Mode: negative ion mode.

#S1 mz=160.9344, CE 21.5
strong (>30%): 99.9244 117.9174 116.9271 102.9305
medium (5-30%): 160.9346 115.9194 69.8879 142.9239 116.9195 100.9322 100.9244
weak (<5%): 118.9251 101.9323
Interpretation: Likely inorganic or metal-containing ion. The spectrum may be mixed. Retention time: 2443 s.

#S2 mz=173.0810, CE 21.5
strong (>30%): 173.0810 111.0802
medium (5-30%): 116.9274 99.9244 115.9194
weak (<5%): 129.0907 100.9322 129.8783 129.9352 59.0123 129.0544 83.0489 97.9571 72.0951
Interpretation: Likely inorganic or metal-containing ion. A better scan would help confirm this. Retention time: 2446 s.

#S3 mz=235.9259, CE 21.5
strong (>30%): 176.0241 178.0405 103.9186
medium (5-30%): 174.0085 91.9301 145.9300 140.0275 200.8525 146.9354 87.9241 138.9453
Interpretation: Likely inorganic or metal-containing ion. A better scan would help confirm this. Retention time: 2447 s.

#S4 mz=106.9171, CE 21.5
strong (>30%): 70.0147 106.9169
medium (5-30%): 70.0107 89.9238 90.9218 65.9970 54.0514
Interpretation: Likely inorganic or metal-containing ion. A better scan would help confirm this. Retention time: 2448 s.

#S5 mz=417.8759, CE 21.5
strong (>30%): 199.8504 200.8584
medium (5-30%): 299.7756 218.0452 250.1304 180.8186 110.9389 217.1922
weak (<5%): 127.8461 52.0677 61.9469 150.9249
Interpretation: Likely inorganic or metal-containing ion. Retention time: 2449 s.

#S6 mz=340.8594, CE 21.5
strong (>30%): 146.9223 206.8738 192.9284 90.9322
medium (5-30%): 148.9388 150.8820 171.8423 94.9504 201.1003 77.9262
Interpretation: Likely inorganic or metal-containing ion. Retention time: 2445 s.

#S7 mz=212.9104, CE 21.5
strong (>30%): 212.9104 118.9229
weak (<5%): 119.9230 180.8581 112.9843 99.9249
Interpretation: Likely inorganic or metal-containing ion. Retention time: 2450 s.

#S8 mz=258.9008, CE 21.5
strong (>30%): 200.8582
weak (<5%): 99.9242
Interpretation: Likely inorganic or metal-containing ion. A better scan would help confirm this. Retention time: 2450 s.

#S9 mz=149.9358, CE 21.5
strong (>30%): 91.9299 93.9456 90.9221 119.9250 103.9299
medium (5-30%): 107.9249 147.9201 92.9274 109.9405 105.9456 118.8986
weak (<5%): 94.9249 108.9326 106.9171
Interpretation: Likely inorganic or metal-containing ion. Retention time: 2442 s.

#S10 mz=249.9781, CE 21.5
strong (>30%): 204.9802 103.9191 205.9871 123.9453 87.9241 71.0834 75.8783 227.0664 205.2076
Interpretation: Likely inorganic or metal-containing ion. Retention time: 2448 s.

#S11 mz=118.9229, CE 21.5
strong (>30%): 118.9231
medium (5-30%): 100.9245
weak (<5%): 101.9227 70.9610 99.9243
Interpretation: Likely inorganic or metal-containing ion. Retention time: 2443 s.

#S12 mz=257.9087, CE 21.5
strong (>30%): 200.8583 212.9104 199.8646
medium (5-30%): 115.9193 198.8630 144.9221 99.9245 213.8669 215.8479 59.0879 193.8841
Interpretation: Likely inorganic or metal-containing ion. Retention time: 2445 s.

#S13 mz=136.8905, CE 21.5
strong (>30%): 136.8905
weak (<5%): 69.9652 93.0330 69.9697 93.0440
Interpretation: Likely inorganic or metal-containing ion. A better scan would help confirm this. Retention time: 2447 s.

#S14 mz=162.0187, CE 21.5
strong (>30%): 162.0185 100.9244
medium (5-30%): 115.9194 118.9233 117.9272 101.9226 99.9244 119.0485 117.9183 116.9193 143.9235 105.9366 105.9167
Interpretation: Likely inorganic or metal-containing ion. Retention time: 2443 s.

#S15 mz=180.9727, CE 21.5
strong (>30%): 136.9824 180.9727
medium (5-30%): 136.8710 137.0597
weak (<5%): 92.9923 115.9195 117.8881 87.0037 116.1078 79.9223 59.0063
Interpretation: Likely inorganic or metal-containing ion. Retention time: 2447 s.

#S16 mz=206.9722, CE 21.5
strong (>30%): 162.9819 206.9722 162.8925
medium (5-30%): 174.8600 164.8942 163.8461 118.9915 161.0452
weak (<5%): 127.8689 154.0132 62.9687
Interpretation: Likely inorganic or metal-containing ion. The spectrum may be mixed. Retention time: 2448 s.

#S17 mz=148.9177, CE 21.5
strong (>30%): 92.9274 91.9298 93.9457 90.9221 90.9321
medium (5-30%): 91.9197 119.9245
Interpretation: Likely inorganic or metal-containing ion. Retention time: 2446 s.

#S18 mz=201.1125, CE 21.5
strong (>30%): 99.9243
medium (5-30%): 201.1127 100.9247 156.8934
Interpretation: Likely inorganic or metal-containing ion. The spectrum may be mixed. Retention time: 2445 s.

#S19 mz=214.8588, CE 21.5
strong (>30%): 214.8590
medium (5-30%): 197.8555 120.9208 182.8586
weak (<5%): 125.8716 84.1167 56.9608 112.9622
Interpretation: Likely inorganic or metal-containing ion. The spectrum may be mixed. Retention time: 2446 s.

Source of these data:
Organism or sample type: Solanum lycopersicum
Instrument: Thermo Q Exactive Plus Orbitrap
This injection: method: C30 reversed phase, negative mode; treatment: hypoxia (48 h waterlogging); extract: isopropanol/chloroform/methanol lipid extraction; material: roots; strain: Moneymaker; chromatography: Reversed phase; Thermo Accucore C30 (150 x 2.1mm,2.6um)
Dataset: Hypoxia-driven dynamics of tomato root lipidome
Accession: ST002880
